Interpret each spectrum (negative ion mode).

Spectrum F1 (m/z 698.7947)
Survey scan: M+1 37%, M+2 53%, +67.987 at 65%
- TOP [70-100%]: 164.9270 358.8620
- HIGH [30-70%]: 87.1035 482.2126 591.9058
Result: Reads as inorganic or metal-containing ion. It comes off at 13.0 min. Energy setting: 35.

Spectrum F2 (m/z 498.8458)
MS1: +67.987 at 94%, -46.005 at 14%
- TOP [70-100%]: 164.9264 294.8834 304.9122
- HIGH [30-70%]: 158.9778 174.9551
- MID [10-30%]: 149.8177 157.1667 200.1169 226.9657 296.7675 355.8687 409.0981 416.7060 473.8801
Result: Reads as inorganic or metal-containing ion. It comes off at 11.1 min. Energy setting: 35.

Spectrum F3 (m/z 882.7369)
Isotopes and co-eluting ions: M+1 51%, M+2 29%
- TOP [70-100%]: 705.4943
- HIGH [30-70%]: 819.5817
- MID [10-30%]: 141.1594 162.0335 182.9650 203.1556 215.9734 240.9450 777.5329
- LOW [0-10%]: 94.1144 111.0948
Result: Ion formula probably C52H100NO9-. This ion alone may not settle the call. Some main peaks are unassigned, so the spectrum may be mixed. It comes off at 10.9 min. Energy setting: 35.

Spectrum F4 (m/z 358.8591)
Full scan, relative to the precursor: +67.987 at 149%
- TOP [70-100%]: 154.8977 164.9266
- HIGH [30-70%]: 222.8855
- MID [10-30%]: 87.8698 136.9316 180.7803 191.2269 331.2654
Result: Reads as inorganic or metal-containing ion. It comes off at 13.5 min. Energy setting: 35.

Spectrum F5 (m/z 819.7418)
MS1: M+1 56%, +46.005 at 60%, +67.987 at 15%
- TOP [70-100%]: 255.2315 [C16H31O2-] 819.7420 [C52H99O6- precursor]
- HIGH [30-70%]: 281.2469 [C18H33O2-] 299.2576 [C18H35O3-]
- MID [10-30%]: 537.4867 [C34H65O4-] 563.5021 [C36H67O4-] 581.5131 [C36H69O5-]
- LOW [0-10%]: 228.7823 237.2600 253.8554 261.9279 297.1129 308.1512 353.4062
Result: Tentatively 9-(9-hexadecanoyloxyoctadecanoyloxy)octadecanoic acid, CCCCCCCCCCCCCCCC(=O)OC(CCCCCCCCC)CCCCCCCC(=O)OC(CCCCCCCCC)CCCCCCCC(=O)O or a related isomer (C52H100O6, [M-H]-). It comes off at 10.9 min. Energy setting: 35.
Ranked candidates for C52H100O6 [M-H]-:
  9-(9-hexadecanoyloxyoctadecanoyloxy)octadecanoic acid, CCCCCCCCCCCCCCCC(=O)OC(CCCCCCCCC)CCCCCCCC(=O)OC(CCCCCCCCC)CCCCCCCC(=O)O: 13%
  not listed: 87%

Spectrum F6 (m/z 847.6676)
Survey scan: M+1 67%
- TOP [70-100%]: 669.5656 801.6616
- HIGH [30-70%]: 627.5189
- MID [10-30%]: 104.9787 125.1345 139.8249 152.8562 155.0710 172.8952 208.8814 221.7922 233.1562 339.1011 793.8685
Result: Precursor loses CH2O2 to 801.6616. Formula: undetermined. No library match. It comes off at 12.6 min. Energy setting: 35.

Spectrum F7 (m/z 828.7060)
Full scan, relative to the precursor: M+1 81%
- TOP [70-100%]: 782.7010 [C51H92NO4- (CH2O2 lost)]
- MID [10-30%]: 124.0813 177.9462 289.2900 [C21H37-] 416.8722 470.2352 481.9169 687.6361 828.7098 [C52H94NO6- precursor]
- LOW [0-10%]: 110.0342 115.0755 [C6H11O2-] 127.9389
Result: Ion formula probably C52H94NO6-. It comes off at 11.2 min. Energy setting: 35.

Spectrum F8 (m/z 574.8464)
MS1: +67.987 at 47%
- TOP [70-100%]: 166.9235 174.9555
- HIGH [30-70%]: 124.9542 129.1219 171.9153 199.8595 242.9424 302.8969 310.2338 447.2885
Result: Reads as inorganic or metal-containing ion. It comes off at 14.9 min. Energy setting: 35.

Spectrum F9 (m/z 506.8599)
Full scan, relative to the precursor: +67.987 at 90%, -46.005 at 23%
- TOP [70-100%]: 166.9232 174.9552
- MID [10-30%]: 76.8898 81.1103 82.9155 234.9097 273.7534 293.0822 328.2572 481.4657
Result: Reads as inorganic or metal-containing ion. It comes off at 11.5 min. Energy setting: 35.

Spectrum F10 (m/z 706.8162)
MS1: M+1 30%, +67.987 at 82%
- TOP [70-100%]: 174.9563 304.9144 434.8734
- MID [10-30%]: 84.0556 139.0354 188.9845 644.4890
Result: Formula candidates: C16H6BrCl2N4O19-, score 0.17. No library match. It comes off at 12.4 min. Energy setting: 35.

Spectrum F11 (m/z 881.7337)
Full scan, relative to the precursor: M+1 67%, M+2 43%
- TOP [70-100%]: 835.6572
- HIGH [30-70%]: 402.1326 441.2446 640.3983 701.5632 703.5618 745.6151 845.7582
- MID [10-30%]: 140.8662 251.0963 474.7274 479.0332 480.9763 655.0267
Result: Ion formula probably C54H102ClO6-. This ion alone may not settle the call. Some main peaks are unassigned, so the spectrum may be mixed. It comes off at 10.8 min. Energy setting: 35.

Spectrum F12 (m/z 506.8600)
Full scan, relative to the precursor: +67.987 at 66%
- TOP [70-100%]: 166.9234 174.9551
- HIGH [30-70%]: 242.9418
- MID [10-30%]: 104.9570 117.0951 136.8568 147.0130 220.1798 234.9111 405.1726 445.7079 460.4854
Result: Reads as inorganic or metal-containing ion. It comes off at 14.1 min. Energy setting: 35.

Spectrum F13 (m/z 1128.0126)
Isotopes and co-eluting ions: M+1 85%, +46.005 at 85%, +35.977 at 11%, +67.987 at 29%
- TOP [70-100%]: 281.2471 [C18H33O2-]
- HIGH [30-70%]: 1128.0111 [C72H135O8- precursor]
- MID [10-30%]: 142.8213 236.9092 262.7129 297.0987 [C14H17O7-] 563.4987 1100.4924
- LOW [0-10%]: 131.9628
Result: Ion formula probably C72H135O8-. It comes off at 12.6 min. Energy setting: 35.

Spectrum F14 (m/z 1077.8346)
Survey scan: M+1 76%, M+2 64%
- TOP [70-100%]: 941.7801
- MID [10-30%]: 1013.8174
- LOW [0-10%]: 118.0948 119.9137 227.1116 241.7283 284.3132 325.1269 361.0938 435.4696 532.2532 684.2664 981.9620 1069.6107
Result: Precursor loses CH2O2 + H2O to 1013.8174. Formula: undetermined. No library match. It comes off at 13.8 min. Energy setting: 35.

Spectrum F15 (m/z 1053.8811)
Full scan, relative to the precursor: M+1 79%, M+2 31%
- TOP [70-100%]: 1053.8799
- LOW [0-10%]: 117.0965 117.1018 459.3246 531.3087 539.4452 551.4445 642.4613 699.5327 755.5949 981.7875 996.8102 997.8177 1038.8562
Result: Precursor loses C4H8 to 997.8177. Formula: undetermined. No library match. It comes off at 12.5 min. Energy setting: 35.

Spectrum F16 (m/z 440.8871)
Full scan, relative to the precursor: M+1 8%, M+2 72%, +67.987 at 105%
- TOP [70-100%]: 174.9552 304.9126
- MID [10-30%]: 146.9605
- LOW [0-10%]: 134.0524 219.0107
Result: Reads as inorganic or metal-containing ion. A better scan would help confirm this. It comes off at 14.7 min. Energy setting: 35.

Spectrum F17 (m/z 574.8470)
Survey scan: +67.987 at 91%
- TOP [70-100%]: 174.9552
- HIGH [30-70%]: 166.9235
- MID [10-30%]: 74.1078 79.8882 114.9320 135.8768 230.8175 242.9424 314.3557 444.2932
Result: Reads as inorganic or metal-containing ion. It comes off at 14.1 min. Energy setting: 35.

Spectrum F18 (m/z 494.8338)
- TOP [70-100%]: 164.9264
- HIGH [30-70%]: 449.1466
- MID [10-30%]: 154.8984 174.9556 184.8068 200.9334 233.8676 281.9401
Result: Reads as inorganic or metal-containing ion. The spectrum may be mixed. It comes off at 11.8 min. Energy setting: 35.

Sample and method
Species: Homo sapiens
Acquired on: Obitrap ID-X Tribrid
Clinical group: deceased body donor
Method: HILIC, negative ESI, metabolomics
Time: 790 days post-mortem
Decomposition stage: Skeletonised
Material: tibial bone
Dataset: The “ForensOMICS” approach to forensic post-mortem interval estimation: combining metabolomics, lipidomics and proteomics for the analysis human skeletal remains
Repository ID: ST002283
